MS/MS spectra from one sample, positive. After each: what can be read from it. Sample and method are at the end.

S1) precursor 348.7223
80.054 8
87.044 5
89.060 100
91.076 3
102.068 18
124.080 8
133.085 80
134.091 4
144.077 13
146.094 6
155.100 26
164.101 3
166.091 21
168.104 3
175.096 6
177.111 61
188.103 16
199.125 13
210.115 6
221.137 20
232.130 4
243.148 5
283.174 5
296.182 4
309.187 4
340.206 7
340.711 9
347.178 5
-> Low-mass fragments fit 89.060 C4H9O2+, 87.044 C4H7O2+. Often a marker: 89.060 (polyethylene glycol unit); isomers are possible. No formula scored well. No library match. Observed at 186 s.

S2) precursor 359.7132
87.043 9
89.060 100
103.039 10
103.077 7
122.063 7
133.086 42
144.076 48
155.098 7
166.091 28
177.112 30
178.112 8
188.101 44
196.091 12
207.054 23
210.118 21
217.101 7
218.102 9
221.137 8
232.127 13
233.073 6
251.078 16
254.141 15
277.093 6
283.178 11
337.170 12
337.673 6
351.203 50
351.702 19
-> Low-mass fragments fit 144.076 C5H10N3O2+, 133.086 C6H13O3+, 103.039 C4H7O3+, 89.060 C4H9O2+. Often a marker: 133.086 (polyethylene glycol unit), 89.060 (polyethylene glycol unit); isomers are possible. No formula scored well. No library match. Observed at 187 s.

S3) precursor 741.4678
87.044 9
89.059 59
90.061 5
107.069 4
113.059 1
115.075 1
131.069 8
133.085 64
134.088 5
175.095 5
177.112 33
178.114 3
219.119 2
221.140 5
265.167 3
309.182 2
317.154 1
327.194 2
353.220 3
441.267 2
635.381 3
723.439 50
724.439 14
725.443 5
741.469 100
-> Low-mass fragments fit 107.069 C4H11O3+, 89.059 C4H9O2+, 87.044 C4H7O2+. Often a marker: 89.059 (polyethylene glycol unit); isomers are possible. No formula scored well. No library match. Observed at 189 s.

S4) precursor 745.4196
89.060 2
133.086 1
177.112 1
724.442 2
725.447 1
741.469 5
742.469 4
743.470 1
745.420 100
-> Ion formula probably C32H66NaO17+. This scan alone may not settle the call. Observed at 189 s.

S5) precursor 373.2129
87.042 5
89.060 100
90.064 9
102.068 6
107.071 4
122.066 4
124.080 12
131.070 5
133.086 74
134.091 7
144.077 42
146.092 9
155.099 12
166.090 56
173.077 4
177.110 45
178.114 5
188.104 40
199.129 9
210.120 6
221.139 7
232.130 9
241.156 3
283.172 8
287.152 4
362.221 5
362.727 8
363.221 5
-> Reads as magnesium adduct ion (MgC11H33N4O8+). Observed at 190 s.

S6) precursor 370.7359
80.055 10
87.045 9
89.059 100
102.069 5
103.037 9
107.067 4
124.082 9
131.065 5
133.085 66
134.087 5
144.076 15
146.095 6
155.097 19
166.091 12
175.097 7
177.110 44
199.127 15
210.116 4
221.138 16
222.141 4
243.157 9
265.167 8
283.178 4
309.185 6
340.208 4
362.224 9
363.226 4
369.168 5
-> Low-mass fragments fit 144.076 C5H10N3O2+, 89.059 C4H9O2+, 87.045 C4H7O2+. Often a marker: 89.059 (polyethylene glycol unit); isomers are possible. No formula scored well. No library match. Observed at 190 s.

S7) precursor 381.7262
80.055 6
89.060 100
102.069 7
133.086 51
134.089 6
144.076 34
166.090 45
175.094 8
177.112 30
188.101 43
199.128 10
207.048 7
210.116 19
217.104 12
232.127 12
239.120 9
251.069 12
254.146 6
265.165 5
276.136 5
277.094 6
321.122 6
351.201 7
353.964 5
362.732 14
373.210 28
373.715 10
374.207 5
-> Low-mass fragments fit 144.076 C5H10N3O2+, 133.086 C6H13O3+, 89.060 C4H9O2+. Often a marker: 133.086 (polyethylene glycol unit), 89.060 (polyethylene glycol unit); isomers are possible. No formula scored well. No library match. Observed at 190 s.

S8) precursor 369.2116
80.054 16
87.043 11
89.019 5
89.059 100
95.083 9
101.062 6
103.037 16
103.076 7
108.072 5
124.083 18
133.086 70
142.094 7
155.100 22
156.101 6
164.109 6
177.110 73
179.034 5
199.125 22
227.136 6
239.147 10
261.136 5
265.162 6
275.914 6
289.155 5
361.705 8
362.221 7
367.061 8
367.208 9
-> Reads as magnesium adduct ion (MgC15H36NO5Cl+). Observed at 191 s.

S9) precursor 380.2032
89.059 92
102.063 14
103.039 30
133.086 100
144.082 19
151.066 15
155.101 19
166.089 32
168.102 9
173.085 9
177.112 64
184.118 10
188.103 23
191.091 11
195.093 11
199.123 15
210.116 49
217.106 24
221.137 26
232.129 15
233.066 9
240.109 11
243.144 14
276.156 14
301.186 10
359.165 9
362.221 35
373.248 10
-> Low-mass fragments fit 133.086 C6H13O3+, 103.039 C4H7O3+. Often a marker: 133.086 (polyethylene glycol unit); isomers are possible. No formula scored well. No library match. Observed at 191 s.

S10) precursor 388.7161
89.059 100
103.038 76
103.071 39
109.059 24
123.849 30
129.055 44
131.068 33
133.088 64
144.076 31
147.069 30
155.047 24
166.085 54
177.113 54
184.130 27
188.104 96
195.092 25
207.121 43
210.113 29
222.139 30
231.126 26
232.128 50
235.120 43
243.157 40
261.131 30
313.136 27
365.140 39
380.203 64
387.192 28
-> Low-mass fragments fit 144.076 C5H10N3O2+, 129.055 C6H9O3+, 103.038 C4H7O3+, 89.059 C4H9O2+. Often a marker: 89.059 (polyethylene glycol unit); isomers are possible. No formula scored well. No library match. Observed at 191 s.

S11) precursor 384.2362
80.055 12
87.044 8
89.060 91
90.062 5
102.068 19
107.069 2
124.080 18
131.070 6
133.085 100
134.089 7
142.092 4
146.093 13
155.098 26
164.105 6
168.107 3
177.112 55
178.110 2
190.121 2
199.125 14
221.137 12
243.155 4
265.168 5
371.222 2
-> Ion formula probably C20H34NO6+. This scan alone may not settle the call. Observed at 192 s.
Peak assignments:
- 221.137 = C10H21O5+
- 177.112 = C8H17O4+
- 133.085 = C6H13O3+
- 131.070 = C6H11O3+
- 89.060 = C4H9O2+
- 87.044 = C4H7O2+

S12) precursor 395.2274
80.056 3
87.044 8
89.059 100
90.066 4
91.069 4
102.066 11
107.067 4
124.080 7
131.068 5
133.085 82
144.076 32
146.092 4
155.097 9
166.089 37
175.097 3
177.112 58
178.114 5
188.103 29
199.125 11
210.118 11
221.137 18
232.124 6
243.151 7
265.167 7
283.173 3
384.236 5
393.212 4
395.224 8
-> Ion formula probably C18H35O9+. Another ion of the same compound would help confirm this. Observed at 192 s.
Peak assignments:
- 395.224 = C18H35O9+ (precursor)
- 221.137 = C10H21O5+
- 177.112 = C8H17O4+
- 133.085 = C6H13O3+
- 89.059 = C4H9O2+
- 87.044 = C4H7O2+

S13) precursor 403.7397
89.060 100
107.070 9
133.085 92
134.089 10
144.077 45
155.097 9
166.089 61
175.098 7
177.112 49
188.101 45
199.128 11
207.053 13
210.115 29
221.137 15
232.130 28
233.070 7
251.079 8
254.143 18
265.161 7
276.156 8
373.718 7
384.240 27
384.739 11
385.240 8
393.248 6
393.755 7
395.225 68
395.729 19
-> Low-mass fragments fit 107.070 C4H11O3+, 89.060 C4H9O2+. Often a marker: 89.060 (polyethylene glycol unit); isomers are possible. No formula scored well. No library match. Observed at 192 s.

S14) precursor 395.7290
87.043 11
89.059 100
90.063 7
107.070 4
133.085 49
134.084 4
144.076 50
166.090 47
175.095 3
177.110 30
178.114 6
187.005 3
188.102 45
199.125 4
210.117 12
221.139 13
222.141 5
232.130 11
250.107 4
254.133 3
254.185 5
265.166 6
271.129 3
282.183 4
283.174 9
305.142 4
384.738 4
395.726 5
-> Low-mass fragments fit 144.076 C5H10N3O2+, 89.059 C4H9O2+, 87.043 C4H7O2+. Often a marker: 89.059 (polyethylene glycol unit); isomers are possible. No formula scored well. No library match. Observed at 193 s.

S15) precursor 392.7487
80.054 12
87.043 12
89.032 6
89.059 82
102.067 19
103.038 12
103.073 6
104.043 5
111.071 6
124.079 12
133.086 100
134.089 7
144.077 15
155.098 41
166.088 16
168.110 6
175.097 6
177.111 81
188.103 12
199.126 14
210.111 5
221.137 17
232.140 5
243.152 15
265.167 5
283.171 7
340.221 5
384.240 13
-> Low-mass fragments fit 133.086 C6H13O3+, 103.038 C4H7O3+, 89.059 C4H9O2+. Often a marker: 133.086 (polyethylene glycol unit), 89.059 (polyethylene glycol unit); isomers are possible. No formula scored well. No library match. Observed at 194 s.

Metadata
Species: Homo sapiens
Acquired on: maXis
Study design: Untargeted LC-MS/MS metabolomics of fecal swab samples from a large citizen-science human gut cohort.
Clinical group: unhealthy (not otherwise specified)
Extract: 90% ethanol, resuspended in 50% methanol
Material: feces
Study: AmericanGut3K dataset
